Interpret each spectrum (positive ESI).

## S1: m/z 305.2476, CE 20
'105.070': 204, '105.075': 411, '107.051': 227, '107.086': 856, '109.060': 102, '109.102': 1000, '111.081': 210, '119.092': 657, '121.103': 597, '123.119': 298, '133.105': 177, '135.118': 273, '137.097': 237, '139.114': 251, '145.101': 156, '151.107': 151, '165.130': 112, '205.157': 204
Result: Low-mass fragments fit 145.101 C11H13+, 135.118 C10H15+, 111.081 C7H11O+, 107.086 C8H11+, 105.070 C8H9+. No formula scored well. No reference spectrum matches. tR 1.2 min.

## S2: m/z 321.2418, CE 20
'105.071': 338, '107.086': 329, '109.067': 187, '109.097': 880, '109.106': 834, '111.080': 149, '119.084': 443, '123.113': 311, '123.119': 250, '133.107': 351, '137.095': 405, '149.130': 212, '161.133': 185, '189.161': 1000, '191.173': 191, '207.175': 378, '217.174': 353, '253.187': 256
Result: Likely formula C20H32O3 ([M+H]+, ion C20H33O3+). Some main peaks are unassigned, so the spectrum may be mixed. tR 0.9 min.

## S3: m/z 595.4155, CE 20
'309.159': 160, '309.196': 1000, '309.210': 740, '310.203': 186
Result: Best ion formula, uncertain: C32H60NaO8+. A better scan would help confirm this. Some main peaks are unassigned, so the spectrum may be mixed. tR 0.8 min.

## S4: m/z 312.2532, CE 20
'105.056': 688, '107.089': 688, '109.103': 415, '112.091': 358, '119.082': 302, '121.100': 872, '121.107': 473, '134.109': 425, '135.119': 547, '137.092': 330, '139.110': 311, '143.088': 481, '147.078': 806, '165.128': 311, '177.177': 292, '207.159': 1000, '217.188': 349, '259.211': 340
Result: Best ion formula, uncertain: C18H34NO3+. Some main peaks are unassigned, so the spectrum may be mixed. tR 1.3 min.

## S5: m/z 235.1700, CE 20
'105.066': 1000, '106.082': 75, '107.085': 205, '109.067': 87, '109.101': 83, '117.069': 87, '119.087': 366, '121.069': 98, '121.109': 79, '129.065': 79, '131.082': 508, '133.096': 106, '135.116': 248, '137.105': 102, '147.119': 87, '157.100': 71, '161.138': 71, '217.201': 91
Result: Best ion formula, uncertain: C15H23O2+. A better scan would help confirm this. Some main peaks are unassigned, so the spectrum may be mixed. tR 1.4 min.

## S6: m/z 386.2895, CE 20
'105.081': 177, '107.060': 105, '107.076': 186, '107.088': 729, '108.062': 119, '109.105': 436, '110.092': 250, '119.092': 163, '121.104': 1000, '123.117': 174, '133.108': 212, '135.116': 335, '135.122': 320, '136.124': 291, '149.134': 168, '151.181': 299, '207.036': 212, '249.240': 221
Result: Best ion formula, uncertain: C21H40NO5+. Some main peaks are unassigned, so the spectrum may be mixed. tR 1.5 min.

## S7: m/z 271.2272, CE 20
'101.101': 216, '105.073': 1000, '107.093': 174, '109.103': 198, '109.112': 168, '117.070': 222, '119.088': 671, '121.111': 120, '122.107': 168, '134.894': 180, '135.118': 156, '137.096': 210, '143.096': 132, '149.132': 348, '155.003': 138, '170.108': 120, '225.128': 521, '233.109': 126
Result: Best ion formula, uncertain: C16H31O3+. The call may need more than this one scan. Some main peaks are unassigned, so the spectrum may be mixed. tR 1.2 min.

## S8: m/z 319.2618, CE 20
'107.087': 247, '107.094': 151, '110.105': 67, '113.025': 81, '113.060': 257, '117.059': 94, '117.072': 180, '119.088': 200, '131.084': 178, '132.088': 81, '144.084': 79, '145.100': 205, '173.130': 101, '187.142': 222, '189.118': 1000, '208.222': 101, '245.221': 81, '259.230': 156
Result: Best ion formula, uncertain: C21H35O2+. Some main peaks are unassigned, so the spectrum may be mixed. tR 2.1 min.

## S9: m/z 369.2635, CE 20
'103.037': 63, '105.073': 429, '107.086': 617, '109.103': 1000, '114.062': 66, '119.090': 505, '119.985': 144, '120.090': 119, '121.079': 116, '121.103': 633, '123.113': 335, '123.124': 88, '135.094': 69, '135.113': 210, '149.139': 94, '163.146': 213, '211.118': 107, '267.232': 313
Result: Best ion formula, uncertain: C21H37O5+. A better scan would help confirm this. tR 1.5 min.

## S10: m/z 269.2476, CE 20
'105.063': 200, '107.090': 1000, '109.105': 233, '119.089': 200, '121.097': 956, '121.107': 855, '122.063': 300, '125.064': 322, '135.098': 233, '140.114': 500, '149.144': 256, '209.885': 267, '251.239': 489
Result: Best ion formula, uncertain: C17H33O2+. A better scan would help confirm this. Some main peaks are unassigned, so the spectrum may be mixed. tR 1.6 min.

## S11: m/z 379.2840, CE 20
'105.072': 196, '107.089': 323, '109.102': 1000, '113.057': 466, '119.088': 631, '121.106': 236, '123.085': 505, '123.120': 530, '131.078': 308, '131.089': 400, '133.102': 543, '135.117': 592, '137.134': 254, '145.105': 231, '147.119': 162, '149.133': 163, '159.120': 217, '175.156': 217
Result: Best ion formula, uncertain: C23H39O4+. A better scan would help confirm this. Some main peaks are unassigned, so the spectrum may be mixed. tR 1.3 min.

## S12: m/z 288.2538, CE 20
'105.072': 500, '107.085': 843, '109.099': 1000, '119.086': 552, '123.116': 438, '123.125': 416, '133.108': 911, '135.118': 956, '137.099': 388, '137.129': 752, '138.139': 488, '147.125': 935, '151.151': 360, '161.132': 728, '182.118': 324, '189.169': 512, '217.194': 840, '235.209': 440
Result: Best ion formula, uncertain: C16H34NO3+. The call may need more than this one scan. Some main peaks are unassigned, so the spectrum may be mixed. tR 1.4 min.

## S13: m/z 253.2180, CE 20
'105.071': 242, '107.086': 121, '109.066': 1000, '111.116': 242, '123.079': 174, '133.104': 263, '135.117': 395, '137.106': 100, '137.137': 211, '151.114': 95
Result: Low-mass fragments fit 135.117 C10H15+, 109.066 C7H9O+, 107.086 C8H11+. No formula scored well. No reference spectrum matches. tR 1.4 min.

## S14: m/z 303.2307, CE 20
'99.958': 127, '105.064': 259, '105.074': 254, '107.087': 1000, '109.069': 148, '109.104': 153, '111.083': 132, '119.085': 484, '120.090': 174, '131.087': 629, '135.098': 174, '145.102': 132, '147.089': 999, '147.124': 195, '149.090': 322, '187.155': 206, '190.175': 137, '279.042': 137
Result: Best ion formula, uncertain: C20H31O2+. Some main peaks are unassigned, so the spectrum may be mixed. tR 0.7 min.

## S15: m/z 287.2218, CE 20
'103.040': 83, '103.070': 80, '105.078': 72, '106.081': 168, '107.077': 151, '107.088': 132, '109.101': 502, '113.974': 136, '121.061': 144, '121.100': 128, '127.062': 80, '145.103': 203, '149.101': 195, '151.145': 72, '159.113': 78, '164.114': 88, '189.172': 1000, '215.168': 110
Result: Best ion formula, uncertain: C16H31O4+. A better scan would help confirm this. Some main peaks are unassigned, so the spectrum may be mixed. tR 0.8 min.

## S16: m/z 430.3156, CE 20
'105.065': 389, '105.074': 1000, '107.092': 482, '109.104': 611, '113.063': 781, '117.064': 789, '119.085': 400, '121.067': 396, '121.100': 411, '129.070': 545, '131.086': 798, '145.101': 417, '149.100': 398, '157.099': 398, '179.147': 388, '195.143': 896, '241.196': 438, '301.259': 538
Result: Low-mass fragments fit 145.101 C11H13+, 131.086 C10H11+, 129.070 C10H9+, 121.100 C9H13+, 119.085 C9H11+, 105.065 C3H9N2O2+. No formula scored well. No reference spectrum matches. tR 1.4 min.

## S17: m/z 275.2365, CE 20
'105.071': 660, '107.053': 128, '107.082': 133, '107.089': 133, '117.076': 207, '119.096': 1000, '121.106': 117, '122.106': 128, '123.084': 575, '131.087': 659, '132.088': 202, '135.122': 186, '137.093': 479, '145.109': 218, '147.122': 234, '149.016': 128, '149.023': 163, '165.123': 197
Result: Best ion formula, uncertain: C19H31O+. A better scan would help confirm this. Some main peaks are unassigned, so the spectrum may be mixed. tR 2.1 min.

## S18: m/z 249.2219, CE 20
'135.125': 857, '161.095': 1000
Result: Best ion formula, uncertain: C17H29O+. A better scan would help confirm this. Some main peaks are unassigned, so the spectrum may be mixed. tR 1.2 min.

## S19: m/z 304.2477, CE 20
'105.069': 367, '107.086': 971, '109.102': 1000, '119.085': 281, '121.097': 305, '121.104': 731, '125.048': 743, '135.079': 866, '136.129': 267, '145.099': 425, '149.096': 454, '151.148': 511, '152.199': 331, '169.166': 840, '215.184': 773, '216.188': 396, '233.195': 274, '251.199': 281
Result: Best ion formula, uncertain: C16H34NO4+. Another ion of the same compound would help confirm this. tR 0.8 min.

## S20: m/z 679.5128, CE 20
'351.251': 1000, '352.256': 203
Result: Best ion formula, uncertain: C38H72NaO8+. (p = 0.61). tR 1.9 min.

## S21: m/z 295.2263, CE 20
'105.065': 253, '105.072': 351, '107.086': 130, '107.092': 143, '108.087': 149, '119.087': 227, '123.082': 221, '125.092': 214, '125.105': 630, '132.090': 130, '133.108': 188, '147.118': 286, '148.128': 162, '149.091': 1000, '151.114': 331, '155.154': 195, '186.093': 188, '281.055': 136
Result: Best ion formula, uncertain: C18H31O3+. A better scan would help confirm this. Some main peaks are unassigned, so the spectrum may be mixed. tR 1.5 min.

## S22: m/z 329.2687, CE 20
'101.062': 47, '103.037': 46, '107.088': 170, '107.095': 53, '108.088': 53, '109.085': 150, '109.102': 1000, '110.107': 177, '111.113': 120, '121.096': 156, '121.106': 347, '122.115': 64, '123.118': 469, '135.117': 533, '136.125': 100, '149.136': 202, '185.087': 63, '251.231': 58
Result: Best ion formula, uncertain: C19H37O4+. Another ion of the same compound would help confirm this. (p = 0.88). tR 1.9 min.
Peaks:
- 109.102 = C8H13+
- 123.118 = C9H15+
- 135.117 = C10H15+

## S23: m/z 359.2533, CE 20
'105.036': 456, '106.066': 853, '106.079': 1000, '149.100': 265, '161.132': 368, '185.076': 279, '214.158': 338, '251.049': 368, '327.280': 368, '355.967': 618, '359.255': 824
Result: Best ion formula, uncertain: C21H36NaO3+. Another ion of the same compound would help confirm this. Some main peaks are unassigned, so the spectrum may be mixed. tR 2.1 min.

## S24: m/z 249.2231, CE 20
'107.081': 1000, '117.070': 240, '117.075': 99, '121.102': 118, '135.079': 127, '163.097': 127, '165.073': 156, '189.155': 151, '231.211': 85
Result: Low-mass fragments fit 121.102 C9H13+. No formula scored well. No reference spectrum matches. tR 1.2 min.

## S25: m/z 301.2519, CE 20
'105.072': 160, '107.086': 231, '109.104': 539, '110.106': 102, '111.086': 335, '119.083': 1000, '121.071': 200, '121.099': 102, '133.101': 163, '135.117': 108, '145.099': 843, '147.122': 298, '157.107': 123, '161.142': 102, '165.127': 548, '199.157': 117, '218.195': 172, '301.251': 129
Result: Best ion formula, uncertain: C21H33O+. Some main peaks are unassigned, so the spectrum may be mixed. tR 1.3 min.

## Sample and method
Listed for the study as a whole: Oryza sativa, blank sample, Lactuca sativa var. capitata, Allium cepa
Instrument: Waters Xevo G2 Q-Tof
Run details: organism: Persea americana; tissue: pericarp
Project: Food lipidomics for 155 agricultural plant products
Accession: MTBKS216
